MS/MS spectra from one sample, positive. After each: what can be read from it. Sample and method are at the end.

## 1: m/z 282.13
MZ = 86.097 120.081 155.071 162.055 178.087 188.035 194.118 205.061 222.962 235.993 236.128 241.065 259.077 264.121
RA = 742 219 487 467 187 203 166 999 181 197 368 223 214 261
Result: Small ions: 155.071 C8H11O3+, 120.081 C8H10N+, 86.097 C5H12N+. Commonly read as 120.081 (phenylalanine immonium), 86.097 (leucine or isoleucine immonium), though other structures fit. It comes off at 210 s.

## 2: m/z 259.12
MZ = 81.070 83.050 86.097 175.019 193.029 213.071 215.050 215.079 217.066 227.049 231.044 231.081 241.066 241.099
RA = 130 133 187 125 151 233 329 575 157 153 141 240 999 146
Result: Small ions: 86.097 C5H12N+, 83.050 C5H7O+, 81.070 C6H9+. Commonly read as 86.097 (leucine or isoleucine immonium), though other structures fit. It comes off at 210 s.

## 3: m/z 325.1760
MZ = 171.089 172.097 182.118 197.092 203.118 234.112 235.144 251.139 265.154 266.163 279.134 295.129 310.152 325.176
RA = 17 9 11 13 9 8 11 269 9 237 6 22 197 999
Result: Unassigned. It comes off at 211 s.

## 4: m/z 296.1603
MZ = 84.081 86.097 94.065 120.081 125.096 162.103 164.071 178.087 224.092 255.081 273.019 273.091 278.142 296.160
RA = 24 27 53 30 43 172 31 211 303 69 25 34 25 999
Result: Reads as metal adduct ion. Confidence 0.56. It comes off at 212 s.

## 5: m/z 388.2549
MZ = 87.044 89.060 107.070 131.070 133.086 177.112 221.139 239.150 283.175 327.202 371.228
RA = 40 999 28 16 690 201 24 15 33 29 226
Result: Small ions: 133.086 C6H13O3+, 89.060 C4H9O2+. Commonly read as 133.086 (polyethylene glycol unit), 89.060 (polyethylene glycol unit), though other structures fit. It comes off at 213 s.

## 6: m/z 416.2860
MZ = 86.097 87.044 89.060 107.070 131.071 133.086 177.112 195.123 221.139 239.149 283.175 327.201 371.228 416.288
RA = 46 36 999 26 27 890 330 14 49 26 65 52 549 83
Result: Small ions: 133.086 C6H13O3+, 89.060 C4H9O2+. Commonly read as 133.086 (polyethylene glycol unit), 89.060 (polyethylene glycol unit), though other structures fit. It comes off at 213 s.

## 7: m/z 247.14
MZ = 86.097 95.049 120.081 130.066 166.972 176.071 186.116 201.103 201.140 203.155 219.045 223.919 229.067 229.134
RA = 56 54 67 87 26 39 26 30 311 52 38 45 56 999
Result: Small ions: 95.049 C6H7O+, 86.097 C5H12N+. It comes off at 214 s.

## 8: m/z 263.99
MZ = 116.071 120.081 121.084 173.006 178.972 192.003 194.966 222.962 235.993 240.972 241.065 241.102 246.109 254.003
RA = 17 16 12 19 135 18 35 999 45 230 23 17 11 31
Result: Reads as inorganic or metal-containing ion. Confidence 0.80. It comes off at 215 s.

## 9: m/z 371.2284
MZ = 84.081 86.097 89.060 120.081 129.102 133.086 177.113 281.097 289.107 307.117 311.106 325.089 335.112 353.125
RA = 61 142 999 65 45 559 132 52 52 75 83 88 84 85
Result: Small ions: 133.086 C6H13O3+, 120.081 C8H10N+, 89.060 C4H9O2+, 86.097 C5H12N+, 84.081 C5H10N+. Commonly read as 133.086 (polyethylene glycol unit), 89.060 (polyethylene glycol unit), though other structures fit. It comes off at 215 s.

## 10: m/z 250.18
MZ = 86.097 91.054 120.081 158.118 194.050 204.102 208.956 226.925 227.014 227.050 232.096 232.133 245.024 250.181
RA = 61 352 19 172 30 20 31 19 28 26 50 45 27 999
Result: Small ions: 158.118 C8H16NO2+, 120.081 C8H10N+, 91.054 C7H7+, 86.097 C5H12N+. Commonly read as 91.054 (benzyl or tropylium), 86.097 (leucine or isoleucine immonium), though other structures fit. It comes off at 215 s.

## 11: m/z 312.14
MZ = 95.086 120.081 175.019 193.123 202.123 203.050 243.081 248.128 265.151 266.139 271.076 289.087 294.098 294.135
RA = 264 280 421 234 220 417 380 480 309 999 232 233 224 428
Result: Small ions: 120.081 C8H10N+, 95.086 C7H11+. Commonly read as 120.081 (phenylalanine immonium), though other structures fit. It comes off at 216 s.

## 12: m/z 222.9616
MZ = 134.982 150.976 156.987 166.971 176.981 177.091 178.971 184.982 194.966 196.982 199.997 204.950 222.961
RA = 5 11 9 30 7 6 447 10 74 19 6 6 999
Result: Reads as inorganic or metal-containing ion. Confidence 0.80. It comes off at 217 s.

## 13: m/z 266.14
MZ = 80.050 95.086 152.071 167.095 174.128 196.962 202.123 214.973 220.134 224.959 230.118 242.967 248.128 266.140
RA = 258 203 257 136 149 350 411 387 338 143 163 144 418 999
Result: Small ions: 174.128 C12H16N+, 152.071 C8H10NO2+, 95.086 C7H11+, 80.050 C5H6N+. It comes off at 218 s.

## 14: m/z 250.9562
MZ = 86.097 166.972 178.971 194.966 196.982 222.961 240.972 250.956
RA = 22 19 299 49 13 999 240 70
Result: Reads as inorganic or metal-containing ion. Confidence 0.80. It comes off at 218 s.

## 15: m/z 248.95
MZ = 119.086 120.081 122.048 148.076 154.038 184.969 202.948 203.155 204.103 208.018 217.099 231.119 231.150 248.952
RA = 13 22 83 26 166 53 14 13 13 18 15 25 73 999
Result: Not annotated. It comes off at 220 s.

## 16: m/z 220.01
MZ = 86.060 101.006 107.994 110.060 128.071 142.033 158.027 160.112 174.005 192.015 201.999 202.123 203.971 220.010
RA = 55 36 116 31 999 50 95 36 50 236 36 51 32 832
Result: Unassigned. It comes off at 220 s.

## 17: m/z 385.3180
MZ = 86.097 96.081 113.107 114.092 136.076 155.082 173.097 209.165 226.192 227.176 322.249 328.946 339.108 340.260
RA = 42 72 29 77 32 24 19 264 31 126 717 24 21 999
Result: Small ions: 114.092 C6H12NO+, 96.081 C6H10N+. It comes off at 222 s.

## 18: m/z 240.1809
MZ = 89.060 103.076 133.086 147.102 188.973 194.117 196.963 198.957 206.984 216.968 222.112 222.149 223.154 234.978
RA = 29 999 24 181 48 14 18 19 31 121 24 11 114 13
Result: Unassigned. It comes off at 224 s.

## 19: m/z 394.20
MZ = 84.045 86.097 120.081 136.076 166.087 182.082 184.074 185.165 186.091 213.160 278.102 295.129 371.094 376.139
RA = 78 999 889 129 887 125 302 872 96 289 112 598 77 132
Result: Small ions: 136.076 C8H10NO+, 120.081 C8H10N+, 86.097 C5H12N+, 84.045 C4H6NO+. Commonly read as 120.081 (phenylalanine immonium), though other structures fit. It comes off at 225 s.

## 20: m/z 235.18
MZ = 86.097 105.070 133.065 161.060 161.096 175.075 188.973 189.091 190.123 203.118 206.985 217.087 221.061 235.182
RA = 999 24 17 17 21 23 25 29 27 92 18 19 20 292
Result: Small ions: 86.097 C5H12N+. Commonly read as 86.097 (leucine or isoleucine immonium), though other structures fit. It comes off at 229 s.

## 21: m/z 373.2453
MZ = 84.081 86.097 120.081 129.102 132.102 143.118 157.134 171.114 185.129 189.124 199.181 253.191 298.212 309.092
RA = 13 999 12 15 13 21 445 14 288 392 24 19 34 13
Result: Small ions: 157.134 C8H17N2O+, 86.097 C5H12N+. Commonly read as 86.097 (leucine or isoleucine immonium), though other structures fit. It comes off at 230 s.

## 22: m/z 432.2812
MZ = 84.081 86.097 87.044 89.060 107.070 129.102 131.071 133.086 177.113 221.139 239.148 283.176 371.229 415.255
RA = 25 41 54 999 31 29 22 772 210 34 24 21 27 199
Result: Small ions: 133.086 C6H13O3+, 89.060 C4H9O2+, 87.044 C4H7O2+. Commonly read as 133.086 (polyethylene glycol unit), 89.060 (polyethylene glycol unit), though other structures fit. It comes off at 231 s.

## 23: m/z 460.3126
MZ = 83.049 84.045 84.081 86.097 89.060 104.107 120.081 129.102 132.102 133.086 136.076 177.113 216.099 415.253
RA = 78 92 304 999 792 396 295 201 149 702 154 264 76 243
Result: Small ions: 136.076 C8H10NO+, 133.086 C6H13O3+, 129.102 C6H13N2O+, 120.081 C8H10N+, 104.107 C5H14NO+, 89.060 C4H9O2+, 86.097 C5H12N+, 84.081 C5H10N+, 84.045 C4H6NO+, 83.049 C5H7O+. Commonly read as 136.076 (tyrosine immonium), 133.086 (polyethylene glycol unit), 120.081 (phenylalanine immonium), though other structures fit. It comes off at 231 s.

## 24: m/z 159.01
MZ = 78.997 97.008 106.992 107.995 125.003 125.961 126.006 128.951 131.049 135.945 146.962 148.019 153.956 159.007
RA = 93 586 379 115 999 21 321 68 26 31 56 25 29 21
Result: Reads as calcium adduct ion (CaC6H5N3+). Confidence 0.62. It comes off at 232 s.

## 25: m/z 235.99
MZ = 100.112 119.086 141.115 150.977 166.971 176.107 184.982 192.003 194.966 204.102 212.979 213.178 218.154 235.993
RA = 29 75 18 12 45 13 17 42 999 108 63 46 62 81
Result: Reads as inorganic or metal-containing ion. Confidence 0.80. It comes off at 233 s.

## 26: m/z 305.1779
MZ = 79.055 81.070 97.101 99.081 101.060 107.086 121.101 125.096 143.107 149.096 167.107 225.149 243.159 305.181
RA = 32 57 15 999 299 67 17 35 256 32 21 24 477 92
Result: Small ions: 143.107 C8H15O2+, 107.086 C8H11+, 101.060 C5H9O2+, 99.081 C6H11O+, 81.070 C6H9+. It comes off at 233 s.

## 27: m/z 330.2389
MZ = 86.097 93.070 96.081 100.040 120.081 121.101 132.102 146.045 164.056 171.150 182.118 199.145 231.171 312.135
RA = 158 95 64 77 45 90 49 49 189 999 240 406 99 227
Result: Small ions: 171.150 C9H19N2O+, 121.101 C9H13+, 100.040 C4H6NO2+, 96.081 C6H10N+, 93.070 C7H9+, 86.097 C5H12N+. Commonly read as 86.097 (leucine or isoleucine immonium), though other structures fit. It comes off at 234 s.

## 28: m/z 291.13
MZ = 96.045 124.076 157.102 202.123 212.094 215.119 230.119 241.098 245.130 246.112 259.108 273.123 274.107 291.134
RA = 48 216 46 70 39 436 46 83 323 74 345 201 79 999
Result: Small ions: 124.076 C7H10NO+, 96.045 C5H6NO+. It comes off at 234 s.

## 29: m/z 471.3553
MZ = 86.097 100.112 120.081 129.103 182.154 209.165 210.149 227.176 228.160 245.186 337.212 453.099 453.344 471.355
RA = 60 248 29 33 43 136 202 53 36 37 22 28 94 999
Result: Small ions: 129.103 C6H13N2O+, 120.081 C8H10N+, 100.112 C6H14N+, 86.097 C5H12N+. Commonly read as 86.097 (leucine or isoleucine immonium), though other structures fit. It comes off at 235 s.

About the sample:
Source given for the study: Pseudonitzschia
Acquired on: Q-Exactive
Sample: material: coastal seawater dissolved organic matter; setting: coastal seawater site; extract: unfiltered
Study: Pseudonitzschia Metabolomes
Accession: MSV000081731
